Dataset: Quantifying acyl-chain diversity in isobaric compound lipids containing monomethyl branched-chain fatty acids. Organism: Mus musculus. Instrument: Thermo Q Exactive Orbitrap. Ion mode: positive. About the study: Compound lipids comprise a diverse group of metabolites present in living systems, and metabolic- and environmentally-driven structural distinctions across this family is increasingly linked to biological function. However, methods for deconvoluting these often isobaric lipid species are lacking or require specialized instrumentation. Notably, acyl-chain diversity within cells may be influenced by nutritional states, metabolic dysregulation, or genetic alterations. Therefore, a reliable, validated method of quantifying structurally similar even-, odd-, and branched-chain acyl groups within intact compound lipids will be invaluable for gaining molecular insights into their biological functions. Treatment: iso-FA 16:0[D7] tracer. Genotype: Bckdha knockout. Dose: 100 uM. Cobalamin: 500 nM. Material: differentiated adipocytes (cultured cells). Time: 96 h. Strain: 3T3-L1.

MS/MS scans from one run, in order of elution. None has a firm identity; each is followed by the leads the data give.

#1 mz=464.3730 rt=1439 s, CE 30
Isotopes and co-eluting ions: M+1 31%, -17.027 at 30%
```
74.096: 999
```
Tentative composition C28H50NO4+.
Assigned peaks: 74.096: C4H12N+

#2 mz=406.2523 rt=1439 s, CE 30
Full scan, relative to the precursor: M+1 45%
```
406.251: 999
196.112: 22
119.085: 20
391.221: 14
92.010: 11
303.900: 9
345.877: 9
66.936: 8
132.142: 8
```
Ion formula C30H32N+; adduct and structure open. A better scan would help confirm this.

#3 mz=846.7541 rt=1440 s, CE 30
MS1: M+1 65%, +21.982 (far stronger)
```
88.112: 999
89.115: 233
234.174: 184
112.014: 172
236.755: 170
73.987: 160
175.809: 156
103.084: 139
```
Tentative composition C53H100NO6+.
Assigned peaks: 112.014: C5H4O3+•

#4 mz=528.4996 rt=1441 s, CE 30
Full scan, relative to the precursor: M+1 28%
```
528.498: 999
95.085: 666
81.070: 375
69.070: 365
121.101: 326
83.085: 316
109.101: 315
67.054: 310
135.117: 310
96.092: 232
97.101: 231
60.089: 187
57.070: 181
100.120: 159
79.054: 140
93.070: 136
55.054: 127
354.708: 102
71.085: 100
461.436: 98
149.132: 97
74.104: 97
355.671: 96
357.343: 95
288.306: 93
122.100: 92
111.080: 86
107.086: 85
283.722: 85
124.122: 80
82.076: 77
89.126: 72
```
Tentative formulas, best first: C32H66NO4+ 0.53. If C32H66NO4+: fragments: 461.436 C31H57O2+, 149.132 C11H17+, 135.117 C10H15+, 121.101 C9H13+, 111.080 C7H11O+, 109.101 C8H13+, 107.086 C8H11+, 97.101 C7H13+, 95.085 C7H11+, 93.070 C7H9+, 83.085 C6H11+, 81.070 C6H9+, 79.054 C6H7+, 71.085 C5H11+, 69.070 C5H9+, 67.054 C5H7+, 57.070 C4H9+, 55.054 C4H7+.

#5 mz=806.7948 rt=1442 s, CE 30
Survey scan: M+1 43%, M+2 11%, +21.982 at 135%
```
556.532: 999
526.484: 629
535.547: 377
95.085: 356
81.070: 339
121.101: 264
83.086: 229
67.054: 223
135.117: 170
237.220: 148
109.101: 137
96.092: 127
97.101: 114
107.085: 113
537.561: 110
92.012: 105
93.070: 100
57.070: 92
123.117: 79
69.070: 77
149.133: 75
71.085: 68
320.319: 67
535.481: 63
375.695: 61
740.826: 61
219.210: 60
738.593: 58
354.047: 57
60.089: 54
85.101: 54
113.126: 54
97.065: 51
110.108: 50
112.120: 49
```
Low-mass fragments fit 149.133 C11H17+, 135.117 C10H15+, 123.117 C9H15+, 121.101 C9H13+, 109.101 C8H13+, 107.085 C8H11+, 97.101 C7H13+, 95.085 C7H11+, 93.070 C7H9+, 85.101 C6H13+, 83.086 C6H11+, 81.070 C6H9+, 71.085 C5H11+, 69.070 C5H9+, 67.054 C5H7+, 57.070 C4H9+.

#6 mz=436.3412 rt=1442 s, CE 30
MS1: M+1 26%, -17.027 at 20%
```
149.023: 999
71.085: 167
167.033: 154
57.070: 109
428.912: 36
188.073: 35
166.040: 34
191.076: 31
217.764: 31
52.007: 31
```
Likely formula C26H42O4 ([M+NH4]+, ion C26H46NO4+). Likely class: Benzene and substituted derivatives.
Assigned peaks: 167.033: C8H7O4+ | 149.023: C8H5O3+ | 71.085: C5H11+ | 57.070: C4H9+
Structure candidates for C26H42O4 [M+NH4]+, most likely first: Dinonyl phthalate, CCCCCCCCCOC(=O)c1ccccc1C(=O)OCCCCCCCCC (11%) | Octyl decyl phthalate, CCCCCCCCCCOC(=O)c1ccccc1C(=O)OCCCCCCCC (5%) | 1-O-heptyl 2-O-undecyl benzene-1,2-dicarboxylate, CCCCCCCCCCCOC(=O)c1ccccc1C(=O)OCCCCCCC (4%) | bis(2-ethylheptyl) benzene-1,2-dicarboxylate, CCCCCC(CC)COC(=O)c1ccccc1C(=O)OCC(CC)CCCCC (3%) | other (77%)

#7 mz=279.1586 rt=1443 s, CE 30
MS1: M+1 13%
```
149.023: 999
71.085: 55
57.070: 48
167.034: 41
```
[M+H]+ of C16H22O4; best candidate, uncertain: MEHP, CCCCC(CC)COC(=O)c1ccccc1C(=O)O. Likely class: Benzene and substituted derivatives.
Assigned peaks: 167.034: C8H7O4+ (C8H16 lost) | 149.023: C8H5O3+ (C8H18O lost) | 71.085: C5H11+ | 57.070: C4H9+
Structure candidates for C16H22O4 [M+H]+, most likely first: MEHP, CCCCC(CC)COC(=O)c1ccccc1C(=O)O (67%) | Octyl hydrogen phthalate, CCCCCCCCOC(=O)c1ccccc1C(=O)O (4%) | other (29%)

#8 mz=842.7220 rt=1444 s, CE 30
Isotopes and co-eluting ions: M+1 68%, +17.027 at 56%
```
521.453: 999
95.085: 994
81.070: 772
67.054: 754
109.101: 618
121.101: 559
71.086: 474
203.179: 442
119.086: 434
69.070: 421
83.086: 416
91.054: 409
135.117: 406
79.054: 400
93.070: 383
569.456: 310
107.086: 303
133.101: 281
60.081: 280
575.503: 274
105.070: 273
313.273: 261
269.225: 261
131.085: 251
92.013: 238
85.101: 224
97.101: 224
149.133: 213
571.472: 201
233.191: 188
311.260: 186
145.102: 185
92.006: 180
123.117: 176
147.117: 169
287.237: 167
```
Ion formula C53H96NO6+; adduct and structure open. Likely class: Glycerolipids.
Assigned peaks: 575.503: C37H67O4+ | 571.472: C37H63O4+ | 569.456: C37H61O4+ | 313.273: C19H37O3+ | 311.260: C22H33N+• | 287.237: C20H31O+ | 269.225: C20H29+ | 203.179: C15H23+ | 149.133: C11H17+ | 147.117: C11H15+ | 135.117: C10H15+ | 133.101: C10H13+ | 131.085: C10H11+ | 123.117: C9H15+ | 121.101: C9H13+ | 119.086: C9H11+ | 109.101: C8H13+ | 107.086: C8H11+ | 105.070: C8H9+ | 97.101: C7H13+ | 95.085: C7H11+ | 93.070: C7H9+ | 91.054: C7H7+ | 85.101: C6H13+ | 83.086: C6H11+ | 81.070: C6H9+ | 79.054: C6H7+ | 71.086: C5H11+ | 69.070: C5H9+ | 67.054: C5H7+

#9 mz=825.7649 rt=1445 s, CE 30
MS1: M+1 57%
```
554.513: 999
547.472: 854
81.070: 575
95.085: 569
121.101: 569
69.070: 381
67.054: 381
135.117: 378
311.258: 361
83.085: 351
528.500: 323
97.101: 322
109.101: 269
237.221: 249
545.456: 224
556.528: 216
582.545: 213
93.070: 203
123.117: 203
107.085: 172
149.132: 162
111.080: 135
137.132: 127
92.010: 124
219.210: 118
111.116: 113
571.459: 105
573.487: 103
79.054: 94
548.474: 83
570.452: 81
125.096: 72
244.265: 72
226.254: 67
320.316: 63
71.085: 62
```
Low-mass fragments fit 149.132 C11H17+, 137.132 C10H17+, 135.117 C10H15+, 125.096 C8H13O+, 123.117 C9H15+, 121.101 C9H13+, 111.116 C8H15+, 111.080 C7H11O+, 109.101 C8H13+, 107.085 C8H11+, 97.101 C7H13+, 95.085 C7H11+, 93.070 C7H9+, 83.085 C6H11+, 81.070 C6H9+, 79.054 C6H7+, 71.085 C5H11+, 69.070 C5H9+, 67.054 C5H7+.

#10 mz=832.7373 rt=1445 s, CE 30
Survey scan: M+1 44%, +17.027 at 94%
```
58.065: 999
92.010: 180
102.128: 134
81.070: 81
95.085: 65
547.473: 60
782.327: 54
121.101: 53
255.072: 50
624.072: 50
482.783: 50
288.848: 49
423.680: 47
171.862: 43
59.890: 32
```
Tentative composition C52H98NO6+.
Assigned peaks: 547.473: C35H63O4+ | 121.101: C9H13+ | 102.128: C6H16N+ | 95.085: C7H11+ | 81.070: C6H9+ | 58.065: C3H8N+

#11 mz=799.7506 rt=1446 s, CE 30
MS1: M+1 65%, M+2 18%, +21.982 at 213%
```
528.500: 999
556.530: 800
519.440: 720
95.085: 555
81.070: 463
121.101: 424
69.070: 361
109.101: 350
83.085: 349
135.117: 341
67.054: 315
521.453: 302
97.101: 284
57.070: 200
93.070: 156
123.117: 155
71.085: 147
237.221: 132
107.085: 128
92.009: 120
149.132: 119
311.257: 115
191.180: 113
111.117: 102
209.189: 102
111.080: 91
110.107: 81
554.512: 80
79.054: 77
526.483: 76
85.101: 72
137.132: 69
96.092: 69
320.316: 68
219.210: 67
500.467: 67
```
Low-mass fragments fit 149.132 C11H17+, 137.132 C10H17+, 135.117 C10H15+, 123.117 C9H15+, 121.101 C9H13+, 111.117 C8H15+, 111.080 C7H11O+, 109.101 C8H13+, 107.085 C8H11+, 97.101 C7H13+, 95.085 C7H11+, 93.070 C7H9+, 85.101 C6H13+, 83.085 C6H11+, 81.070 C6H9+, 79.054 C6H7+, 71.085 C5H11+, 69.070 C5H9+, 67.054 C5H7+, 57.070 C4H9+.

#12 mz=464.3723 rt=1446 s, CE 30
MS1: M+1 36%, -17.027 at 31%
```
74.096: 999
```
Tentative composition C28H50NO4+.
Assigned peaks: 74.096: C4H12N+

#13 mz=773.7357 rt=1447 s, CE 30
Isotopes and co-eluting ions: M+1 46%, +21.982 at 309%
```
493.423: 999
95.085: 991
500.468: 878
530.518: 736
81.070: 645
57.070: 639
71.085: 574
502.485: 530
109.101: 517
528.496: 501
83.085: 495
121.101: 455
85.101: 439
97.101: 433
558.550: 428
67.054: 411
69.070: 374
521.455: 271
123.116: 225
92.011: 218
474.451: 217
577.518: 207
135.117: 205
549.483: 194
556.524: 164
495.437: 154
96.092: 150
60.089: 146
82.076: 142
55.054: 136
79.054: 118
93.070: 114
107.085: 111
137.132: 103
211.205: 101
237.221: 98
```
Low-mass fragments fit 137.132 C10H17+, 135.117 C10H15+, 123.116 C9H15+, 121.101 C9H13+, 109.101 C8H13+, 107.085 C8H11+, 97.101 C7H13+, 95.085 C7H11+, 93.070 C7H9+, 85.101 C6H13+, 83.085 C6H11+, 81.070 C6H9+, 79.054 C6H7+, 71.085 C5H11+, 69.070 C5H9+, 67.054 C5H7+, 57.070 C4H9+, 55.054 C4H7+.

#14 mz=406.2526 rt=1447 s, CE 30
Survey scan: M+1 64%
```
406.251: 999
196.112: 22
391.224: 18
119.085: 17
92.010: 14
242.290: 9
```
[M+H]+ of C30H31N; best candidate, uncertain: diAMS, CC(C)(c1ccccc1)c1ccc(Nc2ccc(C(C)(C)c3ccccc3)cc2)cc1.

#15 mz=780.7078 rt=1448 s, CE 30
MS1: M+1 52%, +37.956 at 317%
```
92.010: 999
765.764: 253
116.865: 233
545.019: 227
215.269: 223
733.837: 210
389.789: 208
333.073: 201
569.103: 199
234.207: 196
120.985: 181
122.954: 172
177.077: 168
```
Ion formula C48H94NO6+; adduct and structure open. A better scan would help confirm this. Much of the strong signal is not assigned to this ion.

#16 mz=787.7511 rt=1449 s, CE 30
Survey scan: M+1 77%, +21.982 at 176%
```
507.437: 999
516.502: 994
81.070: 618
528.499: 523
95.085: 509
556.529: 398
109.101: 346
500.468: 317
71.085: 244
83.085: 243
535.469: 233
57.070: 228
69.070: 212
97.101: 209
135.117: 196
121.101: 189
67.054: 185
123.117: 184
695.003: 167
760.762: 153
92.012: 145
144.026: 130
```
Low-mass fragments fit 135.117 C10H15+, 123.117 C9H15+, 121.101 C9H13+, 109.101 C8H13+, 97.101 C7H13+, 95.085 C7H11+, 83.085 C6H11+, 81.070 C6H9+, 71.085 C5H11+, 69.070 C5H9+, 67.054 C5H7+, 57.070 C4H9+.
